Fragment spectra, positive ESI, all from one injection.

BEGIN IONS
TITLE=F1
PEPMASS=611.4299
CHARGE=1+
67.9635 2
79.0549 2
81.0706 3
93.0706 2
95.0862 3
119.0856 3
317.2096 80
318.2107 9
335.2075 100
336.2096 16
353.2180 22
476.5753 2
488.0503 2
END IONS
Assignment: No formula scored well. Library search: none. Elutes at 350 s.

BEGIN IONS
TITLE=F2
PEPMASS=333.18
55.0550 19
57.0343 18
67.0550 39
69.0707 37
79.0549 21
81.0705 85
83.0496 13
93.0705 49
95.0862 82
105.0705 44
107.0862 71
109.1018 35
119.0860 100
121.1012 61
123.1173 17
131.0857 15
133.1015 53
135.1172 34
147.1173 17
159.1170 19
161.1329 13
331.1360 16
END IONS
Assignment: Small ions: 161.1329 C12H17+, 119.0860 C9H11+, 109.1018 C8H13+, 107.0862 C8H11+, 105.0705 C8H9+, 95.0862 C7H11+, 93.0705 C7H9+, 83.0496 C5H7O+, 81.0705 C6H9+, 79.0549 C6H7+, 69.0707 C5H9+, 67.0550 C5H7+, 57.0343 C3H5O+, 55.0550 C4H7+. No formula scored well. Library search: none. Elutes at 350 s.

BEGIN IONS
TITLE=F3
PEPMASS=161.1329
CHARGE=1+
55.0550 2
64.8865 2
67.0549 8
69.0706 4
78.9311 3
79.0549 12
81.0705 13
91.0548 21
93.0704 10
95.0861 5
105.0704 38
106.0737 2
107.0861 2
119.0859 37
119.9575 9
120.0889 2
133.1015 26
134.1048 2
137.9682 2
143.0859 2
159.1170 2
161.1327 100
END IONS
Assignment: Small ions: 119.0859 C9H11+, 107.0861 C8H11+, 105.0704 C8H9+, 95.0861 C7H11+, 93.0704 C7H9+, 91.0548 C7H7+, 81.0705 C6H9+, 79.0549 C6H7+, 69.0706 C5H9+, 67.0549 C5H7+. No formula scored well. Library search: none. Elutes at 351 s.

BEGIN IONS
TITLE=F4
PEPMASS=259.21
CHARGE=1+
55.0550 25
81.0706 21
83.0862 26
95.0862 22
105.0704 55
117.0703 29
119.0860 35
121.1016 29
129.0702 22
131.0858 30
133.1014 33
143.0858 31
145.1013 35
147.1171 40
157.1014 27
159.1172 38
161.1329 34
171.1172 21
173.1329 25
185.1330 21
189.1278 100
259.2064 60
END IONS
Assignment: Small ions: 83.0862 C6H11+, 55.0550 C4H7+. No formula scored well. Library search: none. Elutes at 351 s.

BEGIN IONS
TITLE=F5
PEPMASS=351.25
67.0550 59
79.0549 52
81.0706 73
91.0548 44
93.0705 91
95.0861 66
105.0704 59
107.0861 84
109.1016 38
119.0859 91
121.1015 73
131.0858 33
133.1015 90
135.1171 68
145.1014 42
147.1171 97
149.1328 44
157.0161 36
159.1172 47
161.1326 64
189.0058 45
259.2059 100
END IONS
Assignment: Small ions: 149.1328 C11H17+, 119.0859 C9H11+, 109.1016 C8H13+, 107.0861 C8H11+, 105.0704 C8H9+, 95.0861 C7H11+, 93.0705 C7H9+, 91.0548 C7H7+, 81.0706 C6H9+, 79.0549 C6H7+, 67.0550 C5H7+. No formula scored well. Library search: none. Elutes at 351 s.

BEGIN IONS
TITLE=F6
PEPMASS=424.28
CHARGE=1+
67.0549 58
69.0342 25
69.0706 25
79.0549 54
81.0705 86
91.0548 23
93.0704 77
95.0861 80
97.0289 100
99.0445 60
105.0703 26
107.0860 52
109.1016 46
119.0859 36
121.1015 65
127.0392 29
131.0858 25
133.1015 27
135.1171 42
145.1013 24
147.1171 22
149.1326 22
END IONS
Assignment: Small ions: 149.1326 C11H17+, 119.0859 C9H11+, 109.1016 C8H13+, 107.0860 C8H11+, 105.0703 C8H9+, 99.0445 C5H7O2+, 97.0289 C5H5O2+, 95.0861 C7H11+, 93.0704 C7H9+, 91.0548 C7H7+, 81.0705 C6H9+, 79.0549 C6H7+, 69.0706 C5H9+, 69.0342 C4H5O+, 67.0549 C5H7+. No formula scored well. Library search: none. Elutes at 352 s.

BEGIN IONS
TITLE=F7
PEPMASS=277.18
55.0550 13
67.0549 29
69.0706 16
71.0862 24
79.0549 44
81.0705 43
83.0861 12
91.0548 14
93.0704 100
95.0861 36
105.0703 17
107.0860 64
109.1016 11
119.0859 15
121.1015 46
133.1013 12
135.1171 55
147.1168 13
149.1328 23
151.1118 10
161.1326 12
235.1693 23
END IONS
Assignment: Small ions: 161.1326 C12H17+, 149.1328 C11H17+, 119.0859 C9H11+, 109.1016 C8H13+, 107.0860 C8H11+, 105.0703 C8H9+, 95.0861 C7H11+, 93.0704 C7H9+, 91.0548 C7H7+, 83.0861 C6H11+, 81.0705 C6H9+, 79.0549 C6H7+, 71.0862 C5H11+, 69.0706 C5H9+, 67.0549 C5H7+, 55.0550 C4H7+. No formula scored well. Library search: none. Elutes at 352 s.

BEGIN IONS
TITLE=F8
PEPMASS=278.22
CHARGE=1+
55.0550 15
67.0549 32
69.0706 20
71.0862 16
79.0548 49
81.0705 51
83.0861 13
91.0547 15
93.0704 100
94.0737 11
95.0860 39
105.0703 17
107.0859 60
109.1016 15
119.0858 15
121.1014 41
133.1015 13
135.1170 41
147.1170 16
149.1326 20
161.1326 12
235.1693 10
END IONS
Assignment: Ion formula C18H29O2+; adduct and structure open. The selected precursor is its M+1 isotope peak. Confidence 0.94. Elutes at 352 s.

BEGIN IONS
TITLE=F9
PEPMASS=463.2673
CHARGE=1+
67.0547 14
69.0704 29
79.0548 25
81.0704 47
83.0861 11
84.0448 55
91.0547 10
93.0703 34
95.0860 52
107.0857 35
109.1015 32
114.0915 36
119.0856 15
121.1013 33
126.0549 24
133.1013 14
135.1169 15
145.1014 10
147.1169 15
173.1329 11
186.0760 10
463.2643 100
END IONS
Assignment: Small ions: 173.1329 C13H17+, 119.0856 C9H11+, 109.1015 C8H13+, 107.0857 C8H11+, 95.0860 C7H11+, 93.0703 C7H9+, 91.0547 C7H7+, 84.0448 C4H6NO+, 83.0861 C6H11+, 81.0704 C6H9+, 79.0548 C6H7+, 69.0704 C5H9+, 67.0547 C5H7+. No formula scored well. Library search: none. Elutes at 353 s.

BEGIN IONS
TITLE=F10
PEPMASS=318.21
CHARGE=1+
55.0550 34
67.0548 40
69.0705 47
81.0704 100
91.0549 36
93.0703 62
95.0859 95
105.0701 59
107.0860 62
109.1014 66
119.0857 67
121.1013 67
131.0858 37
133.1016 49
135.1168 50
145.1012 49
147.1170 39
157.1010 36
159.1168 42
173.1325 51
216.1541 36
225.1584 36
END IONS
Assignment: Small ions: 109.1014 C8H13+, 107.0860 C8H11+, 105.0701 C8H9+, 95.0859 C7H11+, 93.0703 C7H9+, 91.0549 C7H7+, 81.0704 C6H9+, 69.0705 C5H9+, 67.0548 C5H7+, 55.0550 C4H7+. No formula scored well. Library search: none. Elutes at 353 s.

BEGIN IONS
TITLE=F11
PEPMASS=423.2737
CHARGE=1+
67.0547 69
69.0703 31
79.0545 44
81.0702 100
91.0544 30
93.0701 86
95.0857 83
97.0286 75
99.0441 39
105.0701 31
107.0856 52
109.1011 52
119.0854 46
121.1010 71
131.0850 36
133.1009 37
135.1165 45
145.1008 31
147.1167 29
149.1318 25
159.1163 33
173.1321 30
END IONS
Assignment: Small ions: 173.1321 C13H17+, 119.0854 C9H11+, 109.1011 C8H13+, 107.0856 C8H11+, 105.0701 C8H9+, 95.0857 C7H11+, 93.0701 C7H9+, 91.0544 C7H7+, 81.0702 C6H9+, 79.0545 C6H7+, 69.0703 C5H9+, 67.0547 C5H7+. No formula scored well. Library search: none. Elutes at 355 s.

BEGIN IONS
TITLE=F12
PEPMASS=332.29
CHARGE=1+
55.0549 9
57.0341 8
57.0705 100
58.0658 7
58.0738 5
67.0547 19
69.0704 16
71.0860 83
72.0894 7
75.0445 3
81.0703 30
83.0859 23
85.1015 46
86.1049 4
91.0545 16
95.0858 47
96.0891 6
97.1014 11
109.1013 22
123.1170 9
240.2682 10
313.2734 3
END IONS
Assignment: Small ions: 109.1013 C8H13+, 97.1014 C7H13+, 95.0858 C7H11+, 91.0545 C7H7+, 85.1015 C6H13+, 83.0859 C6H11+, 81.0703 C6H9+, 71.0860 C5H11+, 69.0704 C5H9+, 67.0547 C5H7+, 58.0658 C3H8N+, 57.0705 C4H9+, 57.0341 C3H5O+, 55.0549 C4H7+. No formula scored well. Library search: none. Elutes at 356 s.

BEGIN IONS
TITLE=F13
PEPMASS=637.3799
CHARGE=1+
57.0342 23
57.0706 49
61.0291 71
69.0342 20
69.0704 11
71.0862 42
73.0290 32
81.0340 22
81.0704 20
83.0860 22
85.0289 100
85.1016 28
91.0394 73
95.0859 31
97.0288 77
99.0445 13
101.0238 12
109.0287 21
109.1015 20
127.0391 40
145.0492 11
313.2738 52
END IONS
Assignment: Small ions: 109.1015 C8H13+, 101.0238 C4H5O3+, 99.0445 C5H7O2+, 97.0288 C5H5O2+, 95.0859 C7H11+, 91.0394 C3H7O3+, 85.1016 C6H13+, 85.0289 C4H5O2+, 83.0860 C6H11+, 81.0704 C6H9+, 81.0340 C5H5O+, 73.0290 C3H5O2+, 71.0862 C5H11+, 69.0704 C5H9+, 69.0342 C4H5O+, 61.0291 C2H5O2+, 57.0706 C4H9+, 57.0342 C3H5O+. No formula scored well. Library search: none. Elutes at 357 s.

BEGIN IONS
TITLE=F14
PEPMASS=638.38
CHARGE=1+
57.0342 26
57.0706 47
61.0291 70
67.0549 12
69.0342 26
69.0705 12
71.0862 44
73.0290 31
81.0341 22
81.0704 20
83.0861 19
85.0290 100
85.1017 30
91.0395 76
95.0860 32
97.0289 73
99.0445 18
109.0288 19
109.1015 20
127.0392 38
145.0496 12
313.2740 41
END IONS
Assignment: Best ion formula, uncertain: C31H57O13+. The selected precursor is its M+1 isotope peak. Confidence 0.74. Elutes at 358 s.

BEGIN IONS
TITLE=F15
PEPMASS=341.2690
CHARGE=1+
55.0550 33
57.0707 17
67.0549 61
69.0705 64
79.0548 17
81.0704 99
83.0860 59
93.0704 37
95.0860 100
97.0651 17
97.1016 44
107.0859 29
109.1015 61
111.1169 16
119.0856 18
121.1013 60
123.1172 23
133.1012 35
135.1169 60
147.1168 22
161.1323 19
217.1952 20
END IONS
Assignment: Small ions: 119.0856 C9H11+, 111.1169 C8H15+, 109.1015 C8H13+, 107.0859 C8H11+, 97.1016 C7H13+, 95.0860 C7H11+, 93.0704 C7H9+, 83.0860 C6H11+, 81.0704 C6H9+, 79.0548 C6H7+, 69.0705 C5H9+, 67.0549 C5H7+, 57.0707 C4H9+, 55.0550 C4H7+. No formula scored well. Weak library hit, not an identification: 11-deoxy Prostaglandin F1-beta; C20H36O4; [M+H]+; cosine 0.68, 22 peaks. Elutes at 359 s.

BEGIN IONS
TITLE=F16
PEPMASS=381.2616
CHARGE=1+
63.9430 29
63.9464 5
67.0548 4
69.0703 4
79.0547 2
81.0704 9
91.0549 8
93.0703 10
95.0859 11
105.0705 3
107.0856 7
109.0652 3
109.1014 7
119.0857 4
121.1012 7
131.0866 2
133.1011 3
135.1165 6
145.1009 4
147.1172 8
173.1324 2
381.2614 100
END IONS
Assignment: Small ions: 173.1324 C13H17+, 119.0857 C9H11+, 109.1014 C8H13+, 109.0652 C7H9O+, 107.0856 C8H11+, 105.0705 C8H9+, 95.0859 C7H11+, 93.0703 C7H9+, 91.0549 C7H7+, 81.0704 C6H9+, 79.0547 C6H7+, 69.0703 C5H9+, 67.0548 C5H7+. No formula scored well. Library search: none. Elutes at 360 s.

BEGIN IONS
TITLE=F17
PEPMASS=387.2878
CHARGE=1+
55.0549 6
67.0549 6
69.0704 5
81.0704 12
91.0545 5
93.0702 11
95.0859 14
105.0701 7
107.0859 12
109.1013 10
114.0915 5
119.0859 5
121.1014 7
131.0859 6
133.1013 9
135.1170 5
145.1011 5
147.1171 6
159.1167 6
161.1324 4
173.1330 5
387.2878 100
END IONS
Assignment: Small ions: 173.1330 C13H17+, 161.1324 C12H17+, 119.0859 C9H11+, 109.1013 C8H13+, 107.0859 C8H11+, 105.0701 C8H9+, 95.0859 C7H11+, 93.0702 C7H9+, 91.0545 C7H7+, 81.0704 C6H9+, 69.0704 C5H9+, 67.0549 C5H7+, 55.0549 C4H7+. No formula scored well. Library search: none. Elutes at 361 s.

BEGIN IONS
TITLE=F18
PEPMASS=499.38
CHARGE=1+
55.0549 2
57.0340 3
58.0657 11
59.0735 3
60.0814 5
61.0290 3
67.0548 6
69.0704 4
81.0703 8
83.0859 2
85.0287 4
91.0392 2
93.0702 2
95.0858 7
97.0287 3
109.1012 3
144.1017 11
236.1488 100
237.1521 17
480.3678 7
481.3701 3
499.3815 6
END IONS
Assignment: Small ions: 95.0858 C7H11+, 81.0703 C6H9+, 67.0548 C5H7+, 60.0814 C3H10N+, 58.0657 C3H8N+. No formula scored well. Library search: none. Elutes at 362 s.

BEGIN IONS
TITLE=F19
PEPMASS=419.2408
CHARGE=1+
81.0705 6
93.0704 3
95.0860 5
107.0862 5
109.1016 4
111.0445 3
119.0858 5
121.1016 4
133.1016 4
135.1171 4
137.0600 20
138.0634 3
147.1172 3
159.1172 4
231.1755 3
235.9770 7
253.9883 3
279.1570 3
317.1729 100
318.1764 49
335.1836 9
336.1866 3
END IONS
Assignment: Small ions: 95.0860 C7H11+, 81.0705 C6H9+. No formula scored well. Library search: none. Elutes at 363 s.

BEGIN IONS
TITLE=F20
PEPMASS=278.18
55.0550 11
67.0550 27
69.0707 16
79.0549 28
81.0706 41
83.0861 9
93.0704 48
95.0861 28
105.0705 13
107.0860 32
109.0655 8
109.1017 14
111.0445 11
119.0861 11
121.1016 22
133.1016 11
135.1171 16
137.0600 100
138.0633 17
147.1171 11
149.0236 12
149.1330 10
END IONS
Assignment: Small ions: 83.0861 C6H11+, 69.0707 C5H9+, 67.0550 C5H7+, 55.0550 C4H7+. No formula scored well. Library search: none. Elutes at 363 s.

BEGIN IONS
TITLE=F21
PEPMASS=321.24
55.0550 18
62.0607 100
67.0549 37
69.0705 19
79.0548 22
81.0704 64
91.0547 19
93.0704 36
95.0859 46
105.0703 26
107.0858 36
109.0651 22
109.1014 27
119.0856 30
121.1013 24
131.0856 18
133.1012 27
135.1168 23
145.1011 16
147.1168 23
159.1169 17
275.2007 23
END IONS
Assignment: Small ions: 119.0856 C9H11+, 109.1014 C8H13+, 109.0651 C7H9O+, 107.0858 C8H11+, 105.0703 C8H9+, 95.0859 C7H11+, 93.0704 C7H9+, 91.0547 C7H7+, 81.0704 C6H9+, 79.0548 C6H7+, 69.0705 C5H9+, 67.0549 C5H7+, 62.0607 C2H8NO+, 55.0550 C4H7+. No formula scored well. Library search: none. Elutes at 364 s.

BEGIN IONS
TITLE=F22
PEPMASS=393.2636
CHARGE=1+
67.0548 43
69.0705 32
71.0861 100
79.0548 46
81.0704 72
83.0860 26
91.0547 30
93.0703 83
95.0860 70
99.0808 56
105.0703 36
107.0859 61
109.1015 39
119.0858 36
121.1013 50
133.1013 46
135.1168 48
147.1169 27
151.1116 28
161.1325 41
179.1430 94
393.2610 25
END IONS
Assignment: Small ions: 161.1325 C12H17+, 119.0858 C9H11+, 109.1015 C8H13+, 107.0859 C8H11+, 105.0703 C8H9+, 99.0808 C6H11O+, 95.0860 C7H11+, 93.0703 C7H9+, 91.0547 C7H7+, 83.0860 C6H11+, 81.0704 C6H9+, 79.0548 C6H7+, 71.0861 C5H11+, 69.0705 C5H9+, 67.0548 C5H7+. No formula scored well. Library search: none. Elutes at 364 s.

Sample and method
Organism or sample type: Euphorbiaceae
Mass spectrometer: Q-Exactive Plus
Preparation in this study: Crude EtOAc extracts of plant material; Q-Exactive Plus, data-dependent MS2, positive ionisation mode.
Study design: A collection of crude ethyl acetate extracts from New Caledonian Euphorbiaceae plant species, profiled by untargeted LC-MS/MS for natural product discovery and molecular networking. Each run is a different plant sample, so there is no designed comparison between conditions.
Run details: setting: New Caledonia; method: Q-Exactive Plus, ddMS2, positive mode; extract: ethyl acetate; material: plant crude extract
Project: New Caledonian Euphorbiaceae part1
